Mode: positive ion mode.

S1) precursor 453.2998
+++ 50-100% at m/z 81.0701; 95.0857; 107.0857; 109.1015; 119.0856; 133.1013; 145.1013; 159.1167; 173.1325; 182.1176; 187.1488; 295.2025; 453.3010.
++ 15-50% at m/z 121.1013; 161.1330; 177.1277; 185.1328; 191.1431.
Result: Low-mass fragments fit 173.1325 C13H17+, 161.1330 C12H17+, 159.1167 C12H15+, 145.1013 C11H13+, 133.1013 C10H13+, 121.1013 C9H13+, 119.0856 C9H11+, 109.1015 C8H13+, 107.0857 C8H11+, 95.0857 C7H11+, 81.0701 C6H9+. Observed at 4.1 min.

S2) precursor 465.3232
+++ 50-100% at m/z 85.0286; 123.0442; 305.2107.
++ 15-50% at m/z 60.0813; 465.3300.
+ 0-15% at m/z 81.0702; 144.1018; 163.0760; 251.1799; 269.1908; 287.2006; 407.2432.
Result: Ion formula probably C27H45O6+. Observed at 4.1 min.
Fragment ions: 407.2432: C23H35O6+ (loss of C4H10) | 305.2107: C19H29O3+ | 287.2006: C19H27O2+ | 251.1799: C19H23+ | 163.0760: C10H11O2+ | 123.0442: C7H7O2+ | 85.0286: C4H5O2+ | 81.0702: C6H9+
Chance of each structure for C27H44O6 [M+H]+: atroviolacegenin, CC1C2C(CC3C4CC(O)C5CC(O)C(O)CC5(C)C4CCC32C)OC12CCC(CO)CO2: 0.11 | none of these: 0.89

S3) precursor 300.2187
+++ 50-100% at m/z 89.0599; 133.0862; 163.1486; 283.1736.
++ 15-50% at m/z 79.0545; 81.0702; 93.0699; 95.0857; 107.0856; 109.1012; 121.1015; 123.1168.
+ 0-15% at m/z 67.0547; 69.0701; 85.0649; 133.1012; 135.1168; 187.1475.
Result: Ion formula probably C16H30NO4+. This scan alone may not settle the call. Observed at 4.2 min.
Fragment ions: 187.1475: C14H19+ | 163.1486: C12H19+ | 135.1168: C10H15+ | 133.1012: C10H13+ | 123.1168: C9H15+ | 121.1015: C9H13+ | 109.1012: C8H13+ | 107.0856: C8H11+ | 95.0857: C7H11+ | 93.0699: C7H9+ | 85.0649: C5H9O+ | 81.0702: C6H9+ | 79.0545: C6H7+ | 69.0701: C5H9+ | 67.0547: C5H7+

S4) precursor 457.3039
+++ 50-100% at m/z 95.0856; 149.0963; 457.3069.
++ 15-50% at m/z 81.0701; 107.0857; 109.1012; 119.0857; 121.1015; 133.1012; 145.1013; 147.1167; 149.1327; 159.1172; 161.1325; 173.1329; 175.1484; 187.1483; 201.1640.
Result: Low-mass fragments fit 173.1329 C13H17+, 161.1325 C12H17+, 159.1172 C12H15+, 149.1327 C11H17+, 147.1167 C11H15+, 145.1013 C11H13+, 133.1012 C10H13+, 121.1015 C9H13+, 119.0857 C9H11+, 109.1012 C8H13+, 107.0857 C8H11+, 95.0856 C7H11+, 81.0701 C6H9+. Observed at 4.2 min.

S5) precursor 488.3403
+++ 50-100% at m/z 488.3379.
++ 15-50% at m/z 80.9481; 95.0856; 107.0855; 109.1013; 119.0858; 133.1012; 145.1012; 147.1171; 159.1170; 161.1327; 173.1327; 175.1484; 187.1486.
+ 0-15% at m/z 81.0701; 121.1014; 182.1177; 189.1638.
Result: Ion formula probably C29H46NO5+. This ion alone may not settle the call. Observed at 4.2 min.
Fragment ions: 488.3379: C29H46NO5+ (precursor) | 189.1638: C14H21+ | 187.1486: C14H19+ | 182.1177: C10H16NO2+ | 175.1484: C13H19+ | 173.1327: C13H17+ | 161.1327: C12H17+ | 159.1170: C12H15+ | 147.1171: C11H15+ | 145.1012: C11H13+ | 133.1012: C10H13+ | 121.1014: C9H13+ | 119.0858: C9H11+ | 109.1013: C8H13+ | 107.0855: C8H11+ | 95.0856: C7H11+ | 81.0701: C6H9+

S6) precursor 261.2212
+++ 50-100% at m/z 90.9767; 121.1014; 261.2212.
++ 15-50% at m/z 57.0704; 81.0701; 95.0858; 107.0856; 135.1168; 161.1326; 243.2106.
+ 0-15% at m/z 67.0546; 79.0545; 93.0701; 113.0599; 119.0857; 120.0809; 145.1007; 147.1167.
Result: Mass differences fit H2O to 243.2106. Low-mass fragments fit 161.1326 C12H17+, 147.1167 C11H15+, 145.1007 C11H13+, 135.1168 C10H15+, 121.1014 C9H13+, 119.0857 C9H11+, 107.0856 C8H11+, 95.0858 C7H11+, 93.0701 C7H9+, 81.0701 C6H9+, 79.0545 C6H7+, 67.0546 C5H7+, 57.0704 C4H9+. Observed at 4.2 min.

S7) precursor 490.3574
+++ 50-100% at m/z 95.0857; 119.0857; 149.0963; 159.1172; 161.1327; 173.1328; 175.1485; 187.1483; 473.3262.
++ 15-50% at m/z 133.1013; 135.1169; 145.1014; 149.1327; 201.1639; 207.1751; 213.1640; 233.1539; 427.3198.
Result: Low-mass fragments fit 173.1328 C13H17+, 161.1327 C12H17+, 159.1172 C12H15+, 149.1327 C11H17+, 145.1014 C11H13+, 135.1169 C10H15+, 133.1013 C10H13+, 119.0857 C9H11+, 95.0857 C7H11+. Observed at 4.3 min.

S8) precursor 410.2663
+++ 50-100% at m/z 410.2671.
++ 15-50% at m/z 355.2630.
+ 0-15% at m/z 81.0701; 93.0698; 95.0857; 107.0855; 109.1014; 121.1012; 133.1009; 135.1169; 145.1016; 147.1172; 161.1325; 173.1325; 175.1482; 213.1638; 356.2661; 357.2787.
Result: Low-mass fragments fit 173.1325 C13H17+, 161.1325 C12H17+, 147.1172 C11H15+, 145.1016 C11H13+, 135.1169 C10H15+, 133.1009 C10H13+, 121.1012 C9H13+, 109.1014 C8H13+, 107.0855 C8H11+, 95.0857 C7H11+, 93.0698 C7H9+, 81.0701 C6H9+. Observed at 4.3 min.

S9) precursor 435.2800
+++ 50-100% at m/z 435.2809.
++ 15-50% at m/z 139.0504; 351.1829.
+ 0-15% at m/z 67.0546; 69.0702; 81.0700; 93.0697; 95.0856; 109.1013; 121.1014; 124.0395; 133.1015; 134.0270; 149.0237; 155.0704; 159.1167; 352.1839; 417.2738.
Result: Low-mass fragments fit 159.1167 C12H15+, 139.0504 C6H7N2O2+, 133.1015 C10H13+, 121.1014 C9H13+, 109.1013 C8H13+, 95.0856 C7H11+, 93.0697 C7H9+, 81.0700 C6H9+, 69.0702 C5H9+, 67.0546 C5H7+. Observed at 4.4 min.

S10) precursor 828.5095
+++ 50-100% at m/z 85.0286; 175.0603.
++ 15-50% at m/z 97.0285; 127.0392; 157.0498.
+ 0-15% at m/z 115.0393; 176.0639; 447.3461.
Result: Ion C43H74NO14+, likely [M+NH4]+ of C43H70O14; structure open. Observed at 4.4 min.
Fragment ions: 447.3461: C28H47O4+ | 175.0603: C7H11O5+ | 157.0498: C7H9O4+ | 127.0392: C6H7O3+ | 115.0393: C5H7O3+ | 97.0285: C5H5O2+ | 85.0286: C4H5O2+

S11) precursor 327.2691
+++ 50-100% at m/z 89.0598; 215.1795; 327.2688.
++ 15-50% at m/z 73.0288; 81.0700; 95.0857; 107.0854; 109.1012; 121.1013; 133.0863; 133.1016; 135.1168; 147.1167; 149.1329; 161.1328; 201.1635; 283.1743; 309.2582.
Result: Ion formula probably C23H35O+. Observed at 4.5 min.
Fragment ions: 327.2688: C23H35O+ (precursor) | 309.2582: C23H33+ (loss of H2O) | 215.1795: C16H23+ | 201.1635: C15H21+ | 161.1328: C12H17+ | 149.1329: C11H17+ | 147.1167: C11H15+ | 135.1168: C10H15+ | 133.1016: C10H13+ | 121.1013: C9H13+ | 109.1012: C8H13+ | 107.0854: C8H11+ | 95.0857: C7H11+ | 81.0700: C6H9+
Chance of each structure: CC(CC=O)C1CCC2C3CCC4CC(O)CCC4(C)C3CC(O)C12C as [M+H-2H2O]+ (in silico): 0.06 | C=C=CC(O)C1CCC2C3CCC4CC(O)CCC4(C)C3CCC12C as [M+H-H2O]+: 0.04 | C=C1C=CCC23CCC4C(CCC5CC(O)CCC54C)C2CCC13 as [M+H]+: 0.04 | none of these: 0.86

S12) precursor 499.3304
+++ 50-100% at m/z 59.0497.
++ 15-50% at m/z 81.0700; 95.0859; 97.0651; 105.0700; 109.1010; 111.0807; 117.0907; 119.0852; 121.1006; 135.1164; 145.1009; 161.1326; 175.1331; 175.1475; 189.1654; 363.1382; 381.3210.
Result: Formula candidates: C26H48N2O5P+ 0.27. Low-mass fragments fit 161.1326 C12H17+, 145.1009 C11H13+, 135.1164 C10H15+, 121.1006 C9H13+, 119.0852 C9H11+, 109.1010 C8H13+, 105.0700 C8H9+, 95.0859 C7H11+, 81.0700 C6H9+, 59.0497 C3H7O+. Observed at 4.5 min.

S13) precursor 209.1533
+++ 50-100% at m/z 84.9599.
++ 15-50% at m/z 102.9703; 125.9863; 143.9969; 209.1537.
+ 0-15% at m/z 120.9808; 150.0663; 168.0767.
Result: Ion formula probably C13H21O2+. This ion alone may not settle the call. Some main peaks are unassigned, so the spectrum may be mixed. Observed at 4.5 min.

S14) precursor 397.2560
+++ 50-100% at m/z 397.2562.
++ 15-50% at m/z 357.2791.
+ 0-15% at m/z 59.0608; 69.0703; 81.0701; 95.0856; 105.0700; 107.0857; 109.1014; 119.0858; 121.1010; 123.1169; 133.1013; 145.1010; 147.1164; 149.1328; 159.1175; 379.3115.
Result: Ion formula probably C22H37O6+. This scan alone may not settle the call. Observed at 4.6 min.
Fragment ions: 397.2562: C22H37O6+ (precursor) | 159.1175: C12H15+ | 149.1328: C11H17+ | 147.1164: C11H15+ | 145.1010: C11H13+ | 133.1013: C10H13+ | 123.1169: C9H15+ | 121.1010: C9H13+ | 119.0858: C9H11+ | 109.1014: C8H13+ | 107.0857: C8H11+ | 105.0700: C8H9+ | 95.0856: C7H11+ | 81.0701: C6H9+ | 69.0703: C5H9+

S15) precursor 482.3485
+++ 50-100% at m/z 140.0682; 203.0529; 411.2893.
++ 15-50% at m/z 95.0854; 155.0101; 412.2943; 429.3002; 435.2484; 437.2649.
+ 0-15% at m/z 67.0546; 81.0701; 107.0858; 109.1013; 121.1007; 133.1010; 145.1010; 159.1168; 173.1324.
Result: Ion C27H48NO6+, likely [M+NH4]+ of C27H44O6; structure open. Observed at 4.6 min.

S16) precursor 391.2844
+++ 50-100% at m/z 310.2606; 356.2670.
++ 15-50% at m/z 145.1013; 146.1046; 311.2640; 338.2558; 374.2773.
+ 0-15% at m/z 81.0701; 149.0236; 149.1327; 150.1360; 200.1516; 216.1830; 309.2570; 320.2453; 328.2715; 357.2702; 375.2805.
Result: Ion formula probably C24H39O4+. Some main peaks are unassigned, so the spectrum may be mixed. Observed at 4.8 min.

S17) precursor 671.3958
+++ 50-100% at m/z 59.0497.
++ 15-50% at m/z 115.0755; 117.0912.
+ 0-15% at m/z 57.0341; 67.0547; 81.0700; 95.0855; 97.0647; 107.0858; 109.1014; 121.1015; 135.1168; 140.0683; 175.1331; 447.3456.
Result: Formula candidates: C42H55O7+ 0.14. Low-mass fragments fit 121.1015 C9H13+, 95.0855 C7H11+, 81.0700 C6H9+, 67.0547 C5H7+, 59.0497 C3H7O+, 57.0341 C3H5O+. Observed at 4.9 min.

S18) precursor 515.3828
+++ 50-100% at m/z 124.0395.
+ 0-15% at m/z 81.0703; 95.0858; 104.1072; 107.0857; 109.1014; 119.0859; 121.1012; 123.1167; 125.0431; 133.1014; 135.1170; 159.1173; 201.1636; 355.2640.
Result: Low-mass fragments fit 159.1173 C12H15+, 135.1170 C10H15+, 133.1014 C10H13+, 121.1012 C9H13+, 109.1014 C8H13+, 104.1072 C5H14NO+, 95.0858 C7H11+, 81.0703 C6H9+. Observed at 4.9 min.

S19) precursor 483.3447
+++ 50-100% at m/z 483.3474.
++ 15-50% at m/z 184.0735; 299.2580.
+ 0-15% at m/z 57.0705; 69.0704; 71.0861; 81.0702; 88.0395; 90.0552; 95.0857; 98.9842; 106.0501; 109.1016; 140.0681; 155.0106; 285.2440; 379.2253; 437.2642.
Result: Low-mass fragments fit 109.1016 C8H13+, 106.0501 C3H8NO3+, 95.0857 C7H11+, 90.0552 C3H8NO2+, 88.0395 C3H6NO2+, 81.0702 C6H9+, 71.0861 C5H11+, 69.0704 C5H9+, 57.0705 C4H9+. Observed at 5.0 min.

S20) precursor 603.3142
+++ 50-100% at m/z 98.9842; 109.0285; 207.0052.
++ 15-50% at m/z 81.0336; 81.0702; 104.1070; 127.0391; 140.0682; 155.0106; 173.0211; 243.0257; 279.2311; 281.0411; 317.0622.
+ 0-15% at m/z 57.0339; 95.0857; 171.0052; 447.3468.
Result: Ion formula probably C26H52O13P+. Observed at 5.0 min.
Fragment ions: 317.0622: C9H18O10P+ | 281.0411: C9H14O8P+ | 279.2311: C18H31O2+ | 243.0257: C6H12O8P+ | 207.0052: C6H8O6P+ | 173.0211: C3H10O6P+ | 171.0052: C3H8O6P+ | 155.0106: C3H8O5P+ | 127.0391: C6H7O3+ | 109.0285: C6H5O2+ | 98.9842: H4O4P+ | 95.0857: C7H11+ | 81.0702: C6H9+ | 81.0336: C5H5O+ | 57.0339: C3H5O+

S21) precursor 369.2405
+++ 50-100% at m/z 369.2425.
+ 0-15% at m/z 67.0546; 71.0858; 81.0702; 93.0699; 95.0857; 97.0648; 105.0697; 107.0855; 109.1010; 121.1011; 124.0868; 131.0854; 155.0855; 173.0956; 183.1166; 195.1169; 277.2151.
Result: Ion C19H38KO4+, likely [M+K]+ of C19H38O4; structure open. This ion alone may not settle the call. Observed at 5.1 min.
Fragment ions: 369.2425: C19H38KO4+ (precursor) | 131.0854: C10H11+ | 121.1011: C9H13+ | 109.1010: C8H13+ | 107.0855: C8H11+ | 105.0697: C8H9+ | 97.0648: C6H9O+ | 95.0857: C7H11+ | 93.0699: C7H9+ | 81.0702: C6H9+ | 71.0858: C5H11+ | 67.0546: C5H7+

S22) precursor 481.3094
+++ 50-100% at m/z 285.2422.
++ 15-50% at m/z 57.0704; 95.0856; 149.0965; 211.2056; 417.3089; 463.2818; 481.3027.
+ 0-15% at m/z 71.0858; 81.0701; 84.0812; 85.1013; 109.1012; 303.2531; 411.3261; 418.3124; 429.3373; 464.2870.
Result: Low-mass fragments fit 149.0965 C10H13O+, 109.1012 C8H13+, 95.0856 C7H11+, 85.1013 C6H13+, 84.0812 C5H10N+, 81.0701 C6H9+, 71.0858 C5H11+, 57.0704 C4H9+. Observed at 5.1 min.

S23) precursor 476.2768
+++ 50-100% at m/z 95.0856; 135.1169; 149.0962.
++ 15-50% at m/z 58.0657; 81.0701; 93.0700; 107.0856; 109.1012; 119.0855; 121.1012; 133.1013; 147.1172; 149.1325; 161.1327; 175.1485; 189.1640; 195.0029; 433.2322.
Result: Probably LPE 16:0, C21H44NO7P, as [M+Na]+. Observed at 5.1 min.
Fragment ions: 433.2322: C19H39NaO7P+ (loss of C2H5N) | 195.0029: C3H9NaO6P+ | 189.1640: C14H21+ | 175.1485: C13H19+ | 161.1327: C12H17+ | 149.1325: C11H17+ | 149.0962: C10H13O+ | 147.1172: C11H15+ | 135.1169: C10H15+ | 133.1013: C10H13+ | 121.1012: C9H13+ | 119.0855: C9H11+ | 109.1012: C8H13+ | 107.0856: C8H11+ | 95.0856: C7H11+ | 93.0700: C7H9+ | 81.0701: C6H9+ | 58.0657: C3H8N+

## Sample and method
Organism or sample type: Mus musculus
Mass spectrometer: Q Exactive
Material: feces
Strain: C57BL/6N
Method: C18 UHPLC, Q Exactive, positive mode
Data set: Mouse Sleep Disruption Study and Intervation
